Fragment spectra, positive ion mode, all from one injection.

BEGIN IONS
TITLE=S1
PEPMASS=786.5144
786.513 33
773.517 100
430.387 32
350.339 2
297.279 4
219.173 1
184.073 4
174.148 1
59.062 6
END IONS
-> Ion formula probably C46H68N5O6+. This ion alone may not settle the call. Some main peaks are unassigned, so the spectrum may be mixed. RT = 4.3 min

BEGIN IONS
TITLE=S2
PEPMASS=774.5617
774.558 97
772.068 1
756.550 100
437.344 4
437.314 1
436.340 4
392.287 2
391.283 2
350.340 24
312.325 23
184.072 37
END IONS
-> Tentatively the lipid PC 34:2;O (C42H80NO9P, [M+H]+). A better scan would help confirm this. RT = 4.5 min.
Annotated peaks: 184.072 = C5H15NO4P+; 312.325 = C20H42NO+; 350.340 = C23H44NO+; 756.550 = C42H79NO8P+ loss of H2O; 774.558 = C42H81NO9P+ precursor

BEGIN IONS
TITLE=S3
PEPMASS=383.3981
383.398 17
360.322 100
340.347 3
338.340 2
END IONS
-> Ion formula probably C24H51N2O+. A better scan would help confirm this. Some main peaks are unassigned, so the spectrum may be mixed. RT = 4.5 min

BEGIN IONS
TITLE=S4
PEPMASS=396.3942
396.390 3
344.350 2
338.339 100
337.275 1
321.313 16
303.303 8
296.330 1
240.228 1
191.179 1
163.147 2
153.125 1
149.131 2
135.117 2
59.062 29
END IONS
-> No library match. Ranked ion formulas (unconfirmed): C24H50N3O+ 0.31. RT = 4.5 min

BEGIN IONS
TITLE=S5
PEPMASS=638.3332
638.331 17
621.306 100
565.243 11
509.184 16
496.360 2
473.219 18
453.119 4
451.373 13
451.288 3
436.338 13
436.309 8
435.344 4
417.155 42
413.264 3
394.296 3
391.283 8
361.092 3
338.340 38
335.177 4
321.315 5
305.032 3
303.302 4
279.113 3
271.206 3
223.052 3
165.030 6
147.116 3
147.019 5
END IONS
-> Ion formula probably C33H54NO7P2+. This ion alone may not settle the call. RT = 4.6 min.
Annotated peaks: 165.030 = C5H10O4P+; 321.315 = C22H41O+; 338.340 = C22H44NO+; 391.283 = C24H39O4+; 436.309 = C22H48NO3P2+; 473.219 = C23H39O6P2+; 509.184 = C25H35O7P2+; 621.306 = C33H51O7P2+ loss of NH3; 638.331 = C33H54NO7P2+ precursor

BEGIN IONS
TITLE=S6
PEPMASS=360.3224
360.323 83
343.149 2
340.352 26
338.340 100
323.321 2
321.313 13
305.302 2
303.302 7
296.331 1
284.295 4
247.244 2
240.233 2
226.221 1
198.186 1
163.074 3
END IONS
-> Ion formula probably C22H43NNaO+. Some main peaks are unassigned, so the spectrum may be mixed. RT = 4.7 min

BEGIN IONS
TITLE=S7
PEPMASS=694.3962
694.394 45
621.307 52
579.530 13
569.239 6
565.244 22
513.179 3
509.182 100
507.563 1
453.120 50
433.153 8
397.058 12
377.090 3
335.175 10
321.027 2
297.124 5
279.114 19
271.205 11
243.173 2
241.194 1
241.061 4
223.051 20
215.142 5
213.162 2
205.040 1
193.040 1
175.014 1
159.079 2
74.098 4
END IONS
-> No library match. Ranked ion formulas (unconfirmed): C37H60NO9S+ 0.10. RT = 4.7 min

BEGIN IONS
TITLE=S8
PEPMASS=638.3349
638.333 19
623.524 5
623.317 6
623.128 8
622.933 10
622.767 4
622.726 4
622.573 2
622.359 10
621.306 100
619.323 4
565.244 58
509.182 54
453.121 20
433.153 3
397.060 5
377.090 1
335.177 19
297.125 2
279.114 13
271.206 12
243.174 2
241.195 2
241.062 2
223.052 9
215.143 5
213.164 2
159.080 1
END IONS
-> Ion formula probably C33H54NO7P2+. RT = 4.9 min.
Annotated peaks: 215.143 = C15H19O+; 223.052 = C11H12O3P+; 271.206 = C19H27O+; 279.114 = C15H20O3P+; 335.177 = C19H28O3P+; 397.060 = C17H19O7P2+; 453.121 = C21H27O7P2+; 509.182 = C25H35O7P2+; 565.244 = C29H43O7P2+ loss of C4H11N; 621.306 = C33H51O7P2+ loss of NH3; 638.333 = C33H54NO7P2+ precursor
Possible structures for C33H50O7P2 [M+NH4]+ (probability): CC(C)(C)c1ccc(OP2OCC3(CO2)COP(=O)(Oc2ccc(C(C)(C)C)cc2C(C)(C)C)OC3)c(C(C)(C)C)c1: 39%; none of these: 61%

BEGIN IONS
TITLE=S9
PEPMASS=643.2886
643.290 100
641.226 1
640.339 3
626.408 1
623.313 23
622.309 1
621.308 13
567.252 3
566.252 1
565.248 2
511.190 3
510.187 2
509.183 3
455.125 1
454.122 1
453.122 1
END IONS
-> Ion formula probably C33H50NaO7P2+. A better scan would help confirm this. RT = 5.0 min

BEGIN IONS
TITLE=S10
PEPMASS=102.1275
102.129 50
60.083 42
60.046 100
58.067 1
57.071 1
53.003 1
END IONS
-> Ion formula probably C6H16N+. Some main peaks are unassigned, so the spectrum may be mixed. RT = 5.0 min

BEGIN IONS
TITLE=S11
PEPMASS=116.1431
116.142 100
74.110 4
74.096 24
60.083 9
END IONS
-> Ion C7H18N+, likely [M+H]+ of C7H17N; structure open. Likely class: Organonitrogen compounds. A better scan would help confirm this. RT = 5.1 min.
Annotated peaks: 74.096 = C4H12N+ loss of C3H6; 116.142 = C7H18N+ precursor
Possible structures for C7H17N [M+H]+ (probability): Butylisopropylamine, CCCCNC(C)C: 6%; CCCN(CC)CC: 5%; none of these: 89%

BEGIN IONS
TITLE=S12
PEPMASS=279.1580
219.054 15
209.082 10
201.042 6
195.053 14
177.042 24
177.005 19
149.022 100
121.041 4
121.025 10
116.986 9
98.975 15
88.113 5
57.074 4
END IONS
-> Ion formula C16H23O4+; adduct and structure open. RT = 5.1 min

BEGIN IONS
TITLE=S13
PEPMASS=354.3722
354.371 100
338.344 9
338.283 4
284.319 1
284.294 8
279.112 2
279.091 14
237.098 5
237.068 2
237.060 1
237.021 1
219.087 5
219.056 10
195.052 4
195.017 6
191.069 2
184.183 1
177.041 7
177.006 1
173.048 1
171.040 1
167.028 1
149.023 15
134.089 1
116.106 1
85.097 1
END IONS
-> Ion formula probably C23H48NO+. A better scan would help confirm this. RT = 5.1 min

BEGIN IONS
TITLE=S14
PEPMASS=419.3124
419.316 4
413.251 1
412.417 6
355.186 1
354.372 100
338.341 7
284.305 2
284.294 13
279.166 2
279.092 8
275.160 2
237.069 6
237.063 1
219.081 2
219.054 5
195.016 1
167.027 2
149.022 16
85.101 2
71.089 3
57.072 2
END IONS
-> Ion formula C26H43O4+; adduct and structure open. A better scan would help confirm this. Some main peaks are unassigned, so the spectrum may be mixed. RT = 5.1 min

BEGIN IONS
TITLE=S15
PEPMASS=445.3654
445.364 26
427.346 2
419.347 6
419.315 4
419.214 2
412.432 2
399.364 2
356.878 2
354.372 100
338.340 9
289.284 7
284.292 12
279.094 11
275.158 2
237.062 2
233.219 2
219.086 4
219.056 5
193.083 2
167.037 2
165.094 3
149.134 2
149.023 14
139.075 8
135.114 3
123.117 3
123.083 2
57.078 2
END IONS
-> Ion formula probably C29H49O3+. A better scan would help confirm this. Some main peaks are unassigned, so the spectrum may be mixed. RT = 5.1 min

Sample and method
Sample origin: Homo sapiens
Material: plasma
Data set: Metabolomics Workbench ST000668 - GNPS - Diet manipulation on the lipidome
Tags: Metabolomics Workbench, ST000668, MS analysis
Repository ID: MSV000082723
